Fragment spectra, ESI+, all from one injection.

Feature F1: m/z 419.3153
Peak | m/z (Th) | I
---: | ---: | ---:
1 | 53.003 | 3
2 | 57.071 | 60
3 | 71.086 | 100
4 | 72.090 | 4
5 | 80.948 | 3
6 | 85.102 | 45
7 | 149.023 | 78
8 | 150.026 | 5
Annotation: Likely formula C26H42O4 ([M+H]+, ion C26H43O4+). Likely class: Benzene and substituted derivatives. tR 2108 s.
Chance of each structure for C26H42O4 [M+H]+: Diisononyl phthalate, CC(C)CCCCCCOC(=O)c1ccccc1C(=O)OCCCCCCC(C)C, p=0.30 | Bis(3,5,5-trimethylhexyl) phthalate, CC(CCOC(=O)c1ccccc1C(=O)OCCC(C)CC(C)(C)C)CC(C)(C)C, p=0.05 | bis(2,4-dimethylheptyl) benzene-1,2-dicarboxylate, CCCC(C)CC(C)COC(=O)c1ccccc1C(=O)OCC(C)CC(C)CCC, p=0.03 | something else, p=0.62
Peak assignments: 149.023 C8H5O3+ | 85.102 C6H13+ | 71.086 C5H11+ | 57.071 C4H9+

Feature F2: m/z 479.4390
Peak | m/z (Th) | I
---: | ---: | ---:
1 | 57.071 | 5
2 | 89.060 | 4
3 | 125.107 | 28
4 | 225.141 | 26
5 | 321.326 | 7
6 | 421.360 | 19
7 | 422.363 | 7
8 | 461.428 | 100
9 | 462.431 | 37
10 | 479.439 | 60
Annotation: Precursor loses H2O to 461.428. Low-mass fragments fit 125.107 C7H13N2+. tR 2121 s.

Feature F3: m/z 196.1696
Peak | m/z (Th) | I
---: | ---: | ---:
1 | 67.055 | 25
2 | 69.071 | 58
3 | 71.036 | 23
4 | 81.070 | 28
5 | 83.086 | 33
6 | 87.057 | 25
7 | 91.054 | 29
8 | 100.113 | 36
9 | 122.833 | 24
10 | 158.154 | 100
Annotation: Ion formula probably C12H22NO+. tR 2121 s.
Chance of each structure for C12H21NO [M+H]+: 2-(azepan-1-yl)cyclohexan-1-one, O=C1CCCCC1N1CCCCCC1, p=0.12 | 1-azacyclotridec-3-en-2-one, O=C1C=CCCCCCCCCCN1, p=0.06 | something else, p=0.82
Peak assignments: 158.154 C9H20NO+ | 100.113 C6H14N+ | 91.054 C7H7+ | 83.086 C6H11+ | 81.070 C6H9+ | 69.071 C5H9+ | 67.055 C5H7+

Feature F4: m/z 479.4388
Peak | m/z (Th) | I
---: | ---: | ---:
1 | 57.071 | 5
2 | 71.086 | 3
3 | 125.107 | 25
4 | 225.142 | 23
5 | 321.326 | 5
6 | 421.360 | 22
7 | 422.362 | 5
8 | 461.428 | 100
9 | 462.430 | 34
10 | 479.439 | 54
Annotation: Precursor loses H2O to 461.428. Low-mass fragments fit 125.107 C7H13N2+. tR 2092 s.

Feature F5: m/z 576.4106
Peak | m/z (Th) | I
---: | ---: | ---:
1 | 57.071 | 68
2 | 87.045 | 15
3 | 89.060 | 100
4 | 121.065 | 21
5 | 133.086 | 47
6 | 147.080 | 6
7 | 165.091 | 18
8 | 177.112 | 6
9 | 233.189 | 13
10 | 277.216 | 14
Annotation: Tentatively Anapoe-X-114, CC(C)(C)CC(C)(C)c1ccc(OCCOCCOCCOCCOCCOCCOCCOCCO)cc1 (C30H54O9, [M+NH4]+). tR 2092 s.
Chance of each structure for C30H54O9 [M+NH4]+: Anapoe-X-114, CC(C)(C)CC(C)(C)c1ccc(OCCOCCOCCOCCOCCOCCOCCOCCO)cc1, p=0.52 | CCCCCCCCc1ccc(OCCOCCOCCOCCOCCOCCOCCOCCO)cc1, p=0.11 | something else, p=0.37
Peak assignments: 277.216 C18H29O2+ | 233.189 C16H25O+ | 177.112 C8H17O4+ | 165.091 C10H13O2+ | 147.080 C10H11O+ | 133.086 C6H13O3+ | 121.065 C8H9O+ | 89.060 C4H9O2+ | 87.045 C4H7O2+ | 57.071 C4H9+

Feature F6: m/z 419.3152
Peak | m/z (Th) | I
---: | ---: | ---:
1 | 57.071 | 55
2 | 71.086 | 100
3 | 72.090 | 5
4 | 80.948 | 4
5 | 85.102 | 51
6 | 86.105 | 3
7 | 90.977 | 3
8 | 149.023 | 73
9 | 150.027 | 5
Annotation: Likely formula C26H42O4 ([M+H]+, ion C26H43O4+). tR 2117 s.
Chance of each structure for C26H42O4 [M+H]+: Diisononyl phthalate, CC(C)CCCCCCOC(=O)c1ccccc1C(=O)OCCCCCCC(C)C, p=0.30 | Bis(3,5,5-trimethylhexyl) phthalate, CC(CCOC(=O)c1ccccc1C(=O)OCCC(C)CC(C)(C)C)CC(C)(C)C, p=0.05 | bis(2,4-dimethylheptyl) benzene-1,2-dicarboxylate, CCCC(C)CC(C)COC(=O)c1ccccc1C(=O)OCC(C)CC(C)CCC, p=0.03 | something else, p=0.62
Peak assignments: 149.023 C8H5O3+ | 85.102 C6H13+ | 71.086 C5H11+ | 57.071 C4H9+

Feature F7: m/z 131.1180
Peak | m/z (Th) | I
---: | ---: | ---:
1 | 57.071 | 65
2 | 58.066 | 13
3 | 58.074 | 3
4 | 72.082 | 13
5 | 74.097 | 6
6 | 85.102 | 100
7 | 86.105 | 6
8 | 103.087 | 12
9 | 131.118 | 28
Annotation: Likely formula C6H14N2O ([M+H]+, ion C6H15N2O+). tR 2093 s.
Chance of each structure for C6H14N2O [M+H]+: N-butyl-N-ethylnitrous amide, CCCCN(CC)N=O, p=0.31 | something else, p=0.69
Peak assignments: 131.118 precursor | 103.087 C4H11N2O+ | 74.097 C4H12N+ | 72.082 C4H10N+ | 58.066 C3H8N+ | 57.071 C4H9+

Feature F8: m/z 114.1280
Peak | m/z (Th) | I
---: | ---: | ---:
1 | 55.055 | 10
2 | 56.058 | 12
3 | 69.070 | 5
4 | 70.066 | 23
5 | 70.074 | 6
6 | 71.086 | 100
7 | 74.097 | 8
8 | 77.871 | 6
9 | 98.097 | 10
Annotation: Ion formula probably C7H16N+. tR 2101 s.
Peak assignments: 98.097 C6H12N+ | 74.097 C4H12N+ | 71.086 C5H11+ | 70.066 C4H8N+ | 69.070 C5H9+ | 55.055 C4H7+

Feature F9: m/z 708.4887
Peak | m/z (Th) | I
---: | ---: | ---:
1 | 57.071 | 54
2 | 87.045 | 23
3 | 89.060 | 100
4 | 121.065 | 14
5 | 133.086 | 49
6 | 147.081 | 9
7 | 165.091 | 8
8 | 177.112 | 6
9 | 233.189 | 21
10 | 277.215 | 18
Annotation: [M+NH4]+ of C36H66O12, probably Octoxynol-11, CC(C)(C)CC(C)(C)c1ccc(OCCOCCOCCOCCOCCOCCOCCOCCOCCOCCOCCO)cc1. Likely class: Benzene and substituted derivatives. tR 2115 s.
Chance of each structure for C36H66O12 [M+NH4]+: Octoxynol-11, CC(C)(C)CC(C)(C)c1ccc(OCCOCCOCCOCCOCCOCCOCCOCCOCCOCCOCCO)cc1, p=0.76 | CCCCCCCCc1ccc(OCCOCCOCCOCCOCCOCCOCCOCCOCCOCCOCCO)cc1, p=0.03 | something else, p=0.21
Peak assignments: 277.215 C18H29O2+ from *CCOCCOc1ccc(C(C)(C)CC(C)(C)C)cc1 | 233.189 C16H25O+ from *CCOc1ccc(C(C)(C)CC(C)(C)C)cc1 | 177.112 C8H17O4+ from *CCOCCOCCOCCO | 165.091 C10H13O2+ | 147.081 C10H11O+ | 133.086 C6H13O3+ from *CCOCCOCCO | 121.065 C8H9O+ | 89.060 C4H9O2+ from *CCOCCO | 87.045 C4H7O2+ | 57.071 C4H9+ from *C(C)(C)C

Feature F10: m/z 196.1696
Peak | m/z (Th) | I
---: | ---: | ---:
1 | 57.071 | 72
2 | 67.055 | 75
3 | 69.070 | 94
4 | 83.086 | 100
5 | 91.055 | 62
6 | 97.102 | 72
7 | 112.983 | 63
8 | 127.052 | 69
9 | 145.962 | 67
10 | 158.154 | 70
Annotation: Ion formula probably C12H22NO+. tR 2111 s.
Peak assignments: 158.154 C9H20NO+ | 97.102 C7H13+ | 91.055 C7H7+ | 83.086 C6H11+ | 69.070 C5H9+ | 67.055 C5H7+ | 57.071 C4H9+

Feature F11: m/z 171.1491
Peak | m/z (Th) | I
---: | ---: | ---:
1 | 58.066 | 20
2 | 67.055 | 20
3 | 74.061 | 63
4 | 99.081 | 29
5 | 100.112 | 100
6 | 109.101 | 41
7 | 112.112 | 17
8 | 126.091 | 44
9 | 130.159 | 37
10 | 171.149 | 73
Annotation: Likely formula C9H18N2O ([M+H]+, ion C9H19N2O+). tR 2103 s.
Peak assignments: 171.149 precursor | 126.091 C7H12NO+ | 112.112 C7H14N+ | 109.101 C8H13+ | 100.112 C6H14N+ | 99.081 C6H11O+ | 74.061 C3H8NO+ | 67.055 C5H7+ | 58.066 C3H8N+

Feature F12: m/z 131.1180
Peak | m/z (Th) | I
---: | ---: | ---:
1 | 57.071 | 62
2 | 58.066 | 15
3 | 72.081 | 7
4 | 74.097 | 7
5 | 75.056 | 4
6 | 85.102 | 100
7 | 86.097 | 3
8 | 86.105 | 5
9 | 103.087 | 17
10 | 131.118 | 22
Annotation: Likely formula C6H14N2O ([M+H]+, ion C6H15N2O+). tR 2103 s.

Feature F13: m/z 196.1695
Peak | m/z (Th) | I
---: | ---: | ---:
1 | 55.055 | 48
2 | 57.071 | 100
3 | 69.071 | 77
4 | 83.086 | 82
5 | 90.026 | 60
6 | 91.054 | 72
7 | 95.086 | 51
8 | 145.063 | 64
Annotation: Ion formula probably C12H22NO+. tR 2102 s.
Peak assignments: 95.086 C7H11+ | 91.054 C7H7+ | 83.086 C6H11+ | 69.071 C5H9+ | 57.071 C4H9+ | 55.055 C4H7+

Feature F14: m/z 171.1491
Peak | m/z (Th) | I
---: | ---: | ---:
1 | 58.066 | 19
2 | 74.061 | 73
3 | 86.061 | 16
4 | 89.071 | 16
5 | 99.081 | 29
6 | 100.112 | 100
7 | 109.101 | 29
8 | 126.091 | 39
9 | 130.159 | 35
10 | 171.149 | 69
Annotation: Likely formula C9H18N2O ([M+H]+, ion C9H19N2O+). tR 2113 s.
Peak assignments: 171.149 precursor | 126.091 C7H12NO+ | 109.101 C8H13+ | 100.112 C6H14N+ | 99.081 C6H11O+ | 89.071 C3H9N2O+ | 86.061 C4H8NO+ | 74.061 C3H8NO+ | 58.066 C3H8N+

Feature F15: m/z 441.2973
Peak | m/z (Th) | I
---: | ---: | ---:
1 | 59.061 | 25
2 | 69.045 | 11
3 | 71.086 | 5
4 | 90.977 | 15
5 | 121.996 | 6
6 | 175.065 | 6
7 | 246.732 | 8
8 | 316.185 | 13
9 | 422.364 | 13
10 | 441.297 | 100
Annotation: Composition C26H42NaO4+; not identified further. A better scan would help confirm this. tR 2117 s.

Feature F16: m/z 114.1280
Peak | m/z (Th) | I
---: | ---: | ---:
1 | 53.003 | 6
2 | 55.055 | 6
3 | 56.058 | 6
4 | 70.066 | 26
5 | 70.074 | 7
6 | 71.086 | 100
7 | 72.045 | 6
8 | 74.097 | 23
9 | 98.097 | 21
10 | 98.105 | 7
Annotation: Ion formula probably C7H16N+. tR 2120 s.
Peak assignments: 98.097 C6H12N+ | 74.097 C4H12N+ | 71.086 C5H11+ | 70.066 C4H8N+ | 55.055 C4H7+

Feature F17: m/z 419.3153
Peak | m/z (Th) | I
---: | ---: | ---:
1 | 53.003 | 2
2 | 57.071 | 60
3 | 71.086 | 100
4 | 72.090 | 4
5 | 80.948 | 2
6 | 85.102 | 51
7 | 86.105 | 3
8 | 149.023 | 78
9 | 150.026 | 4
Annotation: Likely formula C26H42O4 ([M+H]+, ion C26H43O4+). Likely class: Benzene and substituted derivatives. tR 2098 s.
Chance of each structure for C26H42O4 [M+H]+: Diisononyl phthalate, CC(C)CCCCCCOC(=O)c1ccccc1C(=O)OCCCCCCC(C)C, p=0.30 | Bis(3,5,5-trimethylhexyl) phthalate, CC(CCOC(=O)c1ccccc1C(=O)OCCC(C)CC(C)(C)C)CC(C)(C)C, p=0.05 | bis(2,4-dimethylheptyl) benzene-1,2-dicarboxylate, CCCC(C)CC(C)COC(=O)c1ccccc1C(=O)OCC(C)CC(C)CCC, p=0.03 | something else, p=0.62
Peak assignments: 149.023 C8H5O3+ | 85.102 C6H13+ | 71.086 C5H11+ | 57.071 C4H9+

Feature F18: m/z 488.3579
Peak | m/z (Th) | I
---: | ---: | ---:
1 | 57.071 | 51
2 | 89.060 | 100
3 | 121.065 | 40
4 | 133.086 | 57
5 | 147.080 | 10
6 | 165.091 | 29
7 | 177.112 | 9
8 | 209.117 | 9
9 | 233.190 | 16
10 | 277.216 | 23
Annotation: [M+NH4]+ of C26H46O7, probably CC(C)(C)CC(C)(C)c1ccc(OCCOCCOCCOCCOCCOCCO)cc1. Likely class: Benzene and substituted derivatives. tR 2105 s.
Chance of each structure for C26H46O7 [M+NH4]+: CC(C)(C)CC(C)(C)c1ccc(OCCOCCOCCOCCOCCOCCO)cc1, p=0.77 | something else, p=0.23
Peak assignments: 233.190 C16H25O+ from *CCOc1ccc(C(C)(C)CC(C)(C)C)cc1 | 209.117 C12H17O3+ | 165.091 C10H13O2+ | 147.080 C10H11O+ | 121.065 C8H9O+ | 57.071 C4H9+ from *C(C)(C)C

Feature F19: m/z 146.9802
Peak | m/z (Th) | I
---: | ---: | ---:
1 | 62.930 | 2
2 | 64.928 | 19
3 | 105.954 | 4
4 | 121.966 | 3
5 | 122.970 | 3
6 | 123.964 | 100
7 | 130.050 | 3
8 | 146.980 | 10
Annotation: Reads as inorganic or metal-containing ion. tR 2123 s.

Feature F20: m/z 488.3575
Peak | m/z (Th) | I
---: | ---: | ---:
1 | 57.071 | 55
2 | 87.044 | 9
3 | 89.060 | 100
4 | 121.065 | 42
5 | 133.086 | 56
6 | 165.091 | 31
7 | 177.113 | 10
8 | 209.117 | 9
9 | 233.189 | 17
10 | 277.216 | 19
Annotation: [M+NH4]+ of C26H46O7, probably CC(C)(C)CC(C)(C)c1ccc(OCCOCCOCCOCCOCCOCCO)cc1. Likely class: Benzene and substituted derivatives. tR 2095 s.
Chance of each structure for C26H46O7 [M+NH4]+: CC(C)(C)CC(C)(C)c1ccc(OCCOCCOCCOCCOCCOCCO)cc1, p=0.76 | something else, p=0.24
Peak assignments: 233.189 C16H25O+ from *CCOc1ccc(C(C)(C)CC(C)(C)C)cc1 | 209.117 C12H17O3+ | 165.091 C10H13O2+ | 121.065 C8H9O+ | 87.044 C4H7O2+ | 57.071 C4H9+ from *C(C)(C)C

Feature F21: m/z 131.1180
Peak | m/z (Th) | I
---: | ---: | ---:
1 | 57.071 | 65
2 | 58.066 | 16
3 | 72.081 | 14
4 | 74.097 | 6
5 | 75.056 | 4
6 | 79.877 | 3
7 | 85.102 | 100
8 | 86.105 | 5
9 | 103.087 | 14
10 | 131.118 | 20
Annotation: Likely formula C6H14N2O ([M+H]+, ion C6H15N2O+). tR 2112 s.
Chance of each structure for C6H14N2O [M+H]+: N-butyl-N-ethylnitrous amide, CCCCN(CC)N=O, p=0.31 | something else, p=0.69
Peak assignments: 131.118 precursor | 103.087 C4H11N2O+ | 74.097 C4H12N+ | 72.081 C4H10N+ | 58.066 C3H8N+ | 57.071 C4H9+

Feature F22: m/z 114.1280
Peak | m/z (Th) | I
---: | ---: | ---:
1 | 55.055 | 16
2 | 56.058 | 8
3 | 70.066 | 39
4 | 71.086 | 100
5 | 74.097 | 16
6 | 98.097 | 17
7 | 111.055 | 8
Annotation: Ion formula probably C7H16N+. tR 2111 s.
Peak assignments: 98.097 C6H12N+ | 74.097 C4H12N+ | 71.086 C5H11+ | 70.066 C4H8N+ | 55.055 C4H7+

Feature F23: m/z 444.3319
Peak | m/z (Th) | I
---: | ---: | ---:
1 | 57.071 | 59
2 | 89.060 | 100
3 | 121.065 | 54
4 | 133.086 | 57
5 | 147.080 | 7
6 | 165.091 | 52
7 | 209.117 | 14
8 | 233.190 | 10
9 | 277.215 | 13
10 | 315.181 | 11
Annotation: [M+NH4]+ of C24H42O6, probably CC(C)(C)CC(C)(C)c1ccc(OCCOCCOCCOCCOCCO)cc1. Likely class: Benzene and substituted derivatives. tR 2098 s.
Chance of each structure for C24H42O6 [M+NH4]+: CC(C)(C)CC(C)(C)c1ccc(OCCOCCOCCOCCOCCO)cc1, p=0.75 | something else, p=0.25
Peak assignments: 315.181 C16H27O6+ from *c1ccc(OCCOCCOCCOCCOCCO)cc1 | 233.190 C16H25O+ from *CCOc1ccc(C(C)(C)CC(C)(C)C)cc1 | 209.117 C12H17O3+ | 165.091 C10H13O2+ | 147.080 C10H11O+ | 121.065 C8H9O+ | 57.071 C4H9+ from *C(C)(C)C

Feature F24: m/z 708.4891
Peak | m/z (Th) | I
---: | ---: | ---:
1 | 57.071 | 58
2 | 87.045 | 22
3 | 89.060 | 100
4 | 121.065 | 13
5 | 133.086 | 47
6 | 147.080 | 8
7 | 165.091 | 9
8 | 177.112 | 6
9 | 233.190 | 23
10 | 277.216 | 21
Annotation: [M+NH4]+ of C36H66O12, probably Octoxynol-11, CC(C)(C)CC(C)(C)c1ccc(OCCOCCOCCOCCOCCOCCOCCOCCOCCOCCOCCO)cc1. Likely class: Benzene and substituted derivatives. tR 2105 s.
Chance of each structure for C36H66O12 [M+NH4]+: Octoxynol-11, CC(C)(C)CC(C)(C)c1ccc(OCCOCCOCCOCCOCCOCCOCCOCCOCCOCCOCCO)cc1, p=0.76 | CCCCCCCCc1ccc(OCCOCCOCCOCCOCCOCCOCCOCCOCCOCCOCCO)cc1, p=0.03 | something else, p=0.21
Peak assignments: 277.216 C18H29O2+ from *CCOCCOc1ccc(C(C)(C)CC(C)(C)C)cc1 | 233.190 C16H25O+ from *CCOc1ccc(C(C)(C)CC(C)(C)C)cc1 | 177.112 C8H17O4+ from *CCOCCOCCOCCO | 165.091 C10H13O2+ | 147.080 C10H11O+ | 133.086 C6H13O3+ from *CCOCCOCCO | 121.065 C8H9O+ | 89.060 C4H9O2+ from *CCOCCO | 87.045 C4H7O2+ | 57.071 C4H9+ from *C(C)(C)C

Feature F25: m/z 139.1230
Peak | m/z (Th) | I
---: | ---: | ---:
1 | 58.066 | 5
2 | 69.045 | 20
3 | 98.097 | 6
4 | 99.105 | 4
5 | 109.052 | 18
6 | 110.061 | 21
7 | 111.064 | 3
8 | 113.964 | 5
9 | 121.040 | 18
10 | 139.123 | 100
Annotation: Ion formula probably C8H15N2+. This spectrum alone may not be enough to confirm it. tR 2119 s.

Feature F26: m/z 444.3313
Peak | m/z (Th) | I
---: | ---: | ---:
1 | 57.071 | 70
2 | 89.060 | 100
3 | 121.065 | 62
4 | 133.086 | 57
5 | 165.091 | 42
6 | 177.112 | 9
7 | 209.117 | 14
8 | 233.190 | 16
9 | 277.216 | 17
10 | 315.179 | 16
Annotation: [M+NH4]+ of C24H42O6, probably CC(C)(C)CC(C)(C)c1ccc(OCCOCCOCCOCCOCCO)cc1. Likely class: Benzene and substituted derivatives. tR 2113 s.
Chance of each structure for C24H42O6 [M+NH4]+: CC(C)(C)CC(C)(C)c1ccc(OCCOCCOCCOCCOCCO)cc1, p=0.75 | something else, p=0.25
Peak assignments: 233.190 C16H25O+ from *CCOc1ccc(C(C)(C)CC(C)(C)C)cc1 | 209.117 C12H17O3+ | 165.091 C10H13O2+ | 121.065 C8H9O+ | 57.071 C4H9+ from *C(C)(C)C

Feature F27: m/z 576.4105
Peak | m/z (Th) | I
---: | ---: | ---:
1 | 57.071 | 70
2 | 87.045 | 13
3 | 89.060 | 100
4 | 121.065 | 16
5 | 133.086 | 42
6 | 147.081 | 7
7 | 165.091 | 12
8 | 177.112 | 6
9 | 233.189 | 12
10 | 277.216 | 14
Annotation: [M+NH4]+ of C30H54O9, probably Anapoe-X-114, CC(C)(C)CC(C)(C)c1ccc(OCCOCCOCCOCCOCCOCCOCCOCCO)cc1. Likely class: Benzene and substituted derivatives. tR 2120 s.
Chance of each structure for C30H54O9 [M+NH4]+: Anapoe-X-114, CC(C)(C)CC(C)(C)c1ccc(OCCOCCOCCOCCOCCOCCOCCOCCO)cc1, p=0.72 | something else, p=0.28
Peak assignments: 277.216 C18H29O2+ from *CCOCCOc1ccc(C(C)(C)CC(C)(C)C)cc1 | 233.189 C16H25O+ from *CCOc1ccc(C(C)(C)CC(C)(C)C)cc1 | 177.112 C8H17O4+ from *CCOCCOCCOCCO | 165.091 C10H13O2+ | 147.081 C10H11O+ | 133.086 C6H13O3+ from *CCOCCOCCO | 121.065 C8H9O+ | 89.060 C4H9O2+ from *CCOCCO | 87.045 C4H7O2+ | 57.071 C4H9+ from *C(C)(C)C

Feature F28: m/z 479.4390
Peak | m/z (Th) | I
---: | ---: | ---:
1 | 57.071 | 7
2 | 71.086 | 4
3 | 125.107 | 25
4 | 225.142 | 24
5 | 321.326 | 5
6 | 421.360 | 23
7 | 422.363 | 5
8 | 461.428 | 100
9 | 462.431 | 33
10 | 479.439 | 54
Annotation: Precursor loses H2O to 461.428. Low-mass fragments fit 125.107 C7H13N2+. tR 2111 s.

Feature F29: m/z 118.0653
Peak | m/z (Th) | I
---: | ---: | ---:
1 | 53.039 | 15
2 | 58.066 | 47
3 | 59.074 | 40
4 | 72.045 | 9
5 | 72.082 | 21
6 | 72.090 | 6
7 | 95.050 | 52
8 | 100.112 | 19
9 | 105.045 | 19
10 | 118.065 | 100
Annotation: Ion formula probably C8H8N+. This spectrum alone may not be enough to confirm it. tR 2108 s.

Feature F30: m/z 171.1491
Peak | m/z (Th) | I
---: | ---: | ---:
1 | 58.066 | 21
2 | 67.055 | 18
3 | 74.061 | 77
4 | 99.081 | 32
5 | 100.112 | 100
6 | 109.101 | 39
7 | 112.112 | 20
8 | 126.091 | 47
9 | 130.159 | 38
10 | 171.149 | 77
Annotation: Likely formula C9H18N2O ([M+H]+, ion C9H19N2O+). tR 2093 s.
Peak assignments: 171.149 precursor | 126.091 C7H12NO+ | 112.112 C7H14N+ | 109.101 C8H13+ | 100.112 C6H14N+ | 99.081 C6H11O+ | 74.061 C3H8NO+ | 67.055 C5H7+ | 58.066 C3H8N+

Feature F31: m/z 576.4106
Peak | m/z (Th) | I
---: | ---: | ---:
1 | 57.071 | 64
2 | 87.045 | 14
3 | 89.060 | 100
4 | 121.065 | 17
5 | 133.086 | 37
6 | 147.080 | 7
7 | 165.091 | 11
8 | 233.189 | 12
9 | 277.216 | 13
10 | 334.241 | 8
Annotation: Tentatively Anapoe-X-114, CC(C)(C)CC(C)(C)c1ccc(OCCOCCOCCOCCOCCOCCOCCOCCO)cc1 (C30H54O9, [M+NH4]+). tR 2111 s.
Chance of each structure for C30H54O9 [M+NH4]+: Anapoe-X-114, CC(C)(C)CC(C)(C)c1ccc(OCCOCCOCCOCCOCCOCCOCCOCCO)cc1, p=0.52 | CCCCCCCCc1ccc(OCCOCCOCCOCCOCCOCCOCCOCCO)cc1, p=0.11 | something else, p=0.37
Peak assignments: 277.216 C18H29O2+ | 233.189 C16H25O+ | 165.091 C10H13O2+ | 147.080 C10H11O+ | 133.086 C6H13O3+ | 121.065 C8H9O+ | 89.060 C4H9O2+ | 87.045 C4H7O2+ | 57.071 C4H9+

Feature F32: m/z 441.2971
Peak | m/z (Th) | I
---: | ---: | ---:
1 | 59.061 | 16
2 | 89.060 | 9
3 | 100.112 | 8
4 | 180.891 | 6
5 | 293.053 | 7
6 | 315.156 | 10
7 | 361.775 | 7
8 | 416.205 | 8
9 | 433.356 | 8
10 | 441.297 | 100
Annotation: Composition C26H42NaO4+; not identified further. A better scan would help confirm this. tR 2104 s.

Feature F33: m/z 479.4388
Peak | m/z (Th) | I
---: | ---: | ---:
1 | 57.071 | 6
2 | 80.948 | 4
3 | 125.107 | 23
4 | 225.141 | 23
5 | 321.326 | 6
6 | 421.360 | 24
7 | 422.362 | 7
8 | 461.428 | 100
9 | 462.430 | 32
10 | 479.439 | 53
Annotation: Precursor loses H2O to 461.428. Low-mass fragments fit 125.107 C7H13N2+. tR 2102 s.

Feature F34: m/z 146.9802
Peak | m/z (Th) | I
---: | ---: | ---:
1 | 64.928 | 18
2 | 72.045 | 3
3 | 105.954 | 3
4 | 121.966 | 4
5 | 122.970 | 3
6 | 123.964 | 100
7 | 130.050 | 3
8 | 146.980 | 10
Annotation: Reads as inorganic or metal-containing ion. tR 2114 s.

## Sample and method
Organism listed for the study: Water
Preparation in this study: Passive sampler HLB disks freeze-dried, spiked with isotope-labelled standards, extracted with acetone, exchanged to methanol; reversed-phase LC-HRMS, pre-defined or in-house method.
Material: river water passive sampler extract
Method: in-house method, reversed-phase LC-HRMS
